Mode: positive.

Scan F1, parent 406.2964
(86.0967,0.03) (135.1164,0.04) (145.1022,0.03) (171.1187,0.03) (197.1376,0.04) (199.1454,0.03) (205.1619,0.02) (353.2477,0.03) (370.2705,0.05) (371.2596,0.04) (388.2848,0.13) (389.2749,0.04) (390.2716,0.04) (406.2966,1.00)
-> Tentative composition C24H40NO4+. (p = 0.83). It comes off at 3.9 min.
Peak assignments: 86.0967: C5H12N+; 135.1164: C10H15+; 145.1022: C11H13+; 171.1187: C13H15+; 205.1619: C14H21O+; 353.2477: C24H33O2+ (2 H2O + NH3 lost); 371.2596: C24H35O3+ (H2O + NH3 lost); 388.2848: C24H38NO3+ (H2O lost); 389.2749: C24H37O4+ (NH3 lost); 406.2966: C24H40NO4+ precursor

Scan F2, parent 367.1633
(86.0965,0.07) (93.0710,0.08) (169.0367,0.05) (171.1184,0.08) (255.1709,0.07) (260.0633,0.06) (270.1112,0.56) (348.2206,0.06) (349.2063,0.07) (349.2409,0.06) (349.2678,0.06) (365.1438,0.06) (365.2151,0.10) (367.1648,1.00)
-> Tentative composition C19H24N2NaO4+. This scan alone may not settle the call. (p = 0.81). It comes off at 3.9 min.
Peak assignments: 86.0965: C5H12N+; 93.0710: C7H9+; 171.1184: C13H15+; 270.1112: C14H17NNaO3+ (C5H7NO lost); 367.1648: C19H24N2NaO4+ precursor

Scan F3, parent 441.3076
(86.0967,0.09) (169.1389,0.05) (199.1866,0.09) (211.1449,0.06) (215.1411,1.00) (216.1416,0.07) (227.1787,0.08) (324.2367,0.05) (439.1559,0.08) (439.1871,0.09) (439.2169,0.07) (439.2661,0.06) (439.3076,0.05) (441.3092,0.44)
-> Likely formula C22H40N4O5 ([M+H]+, ion C22H41N4O5+). This scan alone may not settle the call. (p = 0.90). It comes off at 4.0 min.
Peak assignments: 86.0967: C5H12N+; 211.1449: C11H19N2O2+; 215.1411: C10H19N2O3+; 227.1787: C12H23N2O2+; 441.3092: C22H41N4O5+ precursor
Candidates for C22H40N4O5 [M+H]+, with the chance of each: CCC(C)C(NC(=O)C(N)CC(C)C)C(=O)N1CCCC1C(=O)NC(C(=O)O)C(C)C (in silico) (4%); CC(C)CC(N)C(=O)NC(CC(C)C)C(=O)N1CCCC1C(=O)NC(C(=O)O)C(C)C (in silico) (4%); CCC(C)C(N)C(=O)NC(C(=O)N1CCCC1C(=O)NC(C(=O)O)C(C)C)C(C)CC (in silico) (3%); other (89%)

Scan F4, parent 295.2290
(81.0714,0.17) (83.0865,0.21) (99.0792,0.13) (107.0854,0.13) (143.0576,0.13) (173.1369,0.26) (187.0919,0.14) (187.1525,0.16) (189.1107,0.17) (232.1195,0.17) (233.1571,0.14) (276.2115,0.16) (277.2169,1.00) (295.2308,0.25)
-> Tentative composition C18H31O3+. It comes off at 4.0 min.

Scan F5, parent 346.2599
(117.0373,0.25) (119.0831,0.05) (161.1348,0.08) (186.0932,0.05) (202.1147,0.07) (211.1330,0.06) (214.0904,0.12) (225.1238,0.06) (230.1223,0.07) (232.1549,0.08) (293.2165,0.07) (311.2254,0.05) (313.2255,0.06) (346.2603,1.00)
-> Tentative composition C18H36NO5+. This scan alone may not settle the call. It comes off at 4.1 min.

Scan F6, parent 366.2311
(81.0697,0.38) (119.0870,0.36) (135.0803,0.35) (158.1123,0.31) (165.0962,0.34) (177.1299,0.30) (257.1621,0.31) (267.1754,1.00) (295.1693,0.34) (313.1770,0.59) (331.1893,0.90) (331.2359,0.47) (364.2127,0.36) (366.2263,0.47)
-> The ion is C20H32NO5+. This scan alone may not settle the call. It comes off at 4.1 min.

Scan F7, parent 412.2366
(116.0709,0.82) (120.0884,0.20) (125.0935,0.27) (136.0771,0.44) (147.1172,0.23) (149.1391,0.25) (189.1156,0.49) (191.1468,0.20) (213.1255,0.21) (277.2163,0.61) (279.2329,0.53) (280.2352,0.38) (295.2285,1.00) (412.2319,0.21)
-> Small ions: 116.0709 C5H10NO2+. No confident formula. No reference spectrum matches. It comes off at 4.1 min.

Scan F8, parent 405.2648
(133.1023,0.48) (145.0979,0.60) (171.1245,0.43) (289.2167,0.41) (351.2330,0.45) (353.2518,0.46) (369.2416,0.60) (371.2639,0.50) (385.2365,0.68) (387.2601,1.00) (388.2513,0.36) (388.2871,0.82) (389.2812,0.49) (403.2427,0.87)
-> Tentative composition C24H37O5+. Much of the strong signal is not assigned to this ion. It comes off at 4.1 min.

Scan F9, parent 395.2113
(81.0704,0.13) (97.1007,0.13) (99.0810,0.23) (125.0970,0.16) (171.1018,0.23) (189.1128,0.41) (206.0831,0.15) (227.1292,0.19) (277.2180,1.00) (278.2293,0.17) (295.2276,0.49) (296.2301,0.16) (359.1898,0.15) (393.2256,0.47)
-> Precursor loses 2 H2O to 359.1898. Small ions: 97.1007 C7H13+, 81.0704 C6H9+. No confident formula. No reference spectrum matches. It comes off at 4.1 min.

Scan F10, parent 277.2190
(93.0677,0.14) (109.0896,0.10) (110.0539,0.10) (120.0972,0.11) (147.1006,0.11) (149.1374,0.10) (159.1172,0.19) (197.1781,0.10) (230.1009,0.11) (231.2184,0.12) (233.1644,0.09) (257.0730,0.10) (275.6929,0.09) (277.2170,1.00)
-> Tentative composition C18H29O2+. This scan alone may not settle the call. It comes off at 4.1 min.

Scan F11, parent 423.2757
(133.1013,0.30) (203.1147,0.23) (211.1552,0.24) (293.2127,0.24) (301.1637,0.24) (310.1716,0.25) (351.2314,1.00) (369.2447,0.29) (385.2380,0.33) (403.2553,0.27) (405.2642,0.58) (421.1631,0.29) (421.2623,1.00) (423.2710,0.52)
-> Precursor loses H2O to 405.2642, 3 H2O to 369.2447. No confident formula. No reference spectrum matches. It comes off at 4.1 min.

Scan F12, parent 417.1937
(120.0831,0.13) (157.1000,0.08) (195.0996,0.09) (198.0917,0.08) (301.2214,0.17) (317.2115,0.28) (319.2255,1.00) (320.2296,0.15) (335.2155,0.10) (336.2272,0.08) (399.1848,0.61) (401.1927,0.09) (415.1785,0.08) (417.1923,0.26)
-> Tentative composition C20H33O7S+. This scan alone may not settle the call. It comes off at 4.1 min.

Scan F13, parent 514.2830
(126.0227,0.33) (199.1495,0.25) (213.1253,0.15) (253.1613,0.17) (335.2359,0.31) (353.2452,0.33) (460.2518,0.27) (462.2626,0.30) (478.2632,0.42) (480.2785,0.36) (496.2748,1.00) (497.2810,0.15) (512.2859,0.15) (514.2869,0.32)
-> Tentative composition C26H44NO7S+. (p = 0.57). It comes off at 4.2 min.
Peak assignments: 126.0227: C2H8NO3S+; 199.1495: C15H19+; 253.1613: C18H21O+; 478.2632: C26H40NO5S+ (2 H2O lost); 496.2748: C26H42NO6S+ (H2O lost); 514.2869: C26H44NO7S+ precursor
Candidates for C26H43NO7S [M+H]+, with the chance of each: 7-oxo-taurodeoxycholate, CC(CCC(=O)NCCS(=O)(=O)O)C1CCC2C3C(=O)CC4CC(O)CCC4(C)C3CC(O)C12C (21%); other (79%)

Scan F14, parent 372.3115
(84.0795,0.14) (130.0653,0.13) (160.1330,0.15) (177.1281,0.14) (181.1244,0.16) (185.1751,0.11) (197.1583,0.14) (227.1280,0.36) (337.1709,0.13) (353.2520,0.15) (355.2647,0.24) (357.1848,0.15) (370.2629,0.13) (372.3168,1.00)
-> Tentative composition C21H42NO4+. This spectrum alone may not be enough to confirm it. It comes off at 4.2 min.

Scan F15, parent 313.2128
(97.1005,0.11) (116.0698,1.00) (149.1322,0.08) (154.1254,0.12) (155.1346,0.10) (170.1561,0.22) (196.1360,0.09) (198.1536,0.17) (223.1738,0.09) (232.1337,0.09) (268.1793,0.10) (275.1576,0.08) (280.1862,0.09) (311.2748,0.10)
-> The ion is C16H29N2O4+. This scan alone may not settle the call. It comes off at 4.2 min.

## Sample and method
Organism or sample type: Mus musculus
Mass spectrometer: maXis
Time: 11 months
Method: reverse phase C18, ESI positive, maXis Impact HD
Health: obese, CD8KO
Genotype: Cd8a knockout
Extract: ethanol-water (9:1)
Antibiotics: none
Material: feces
Treatment: high-fat diet
Strain: C57Bl/6
Dataset: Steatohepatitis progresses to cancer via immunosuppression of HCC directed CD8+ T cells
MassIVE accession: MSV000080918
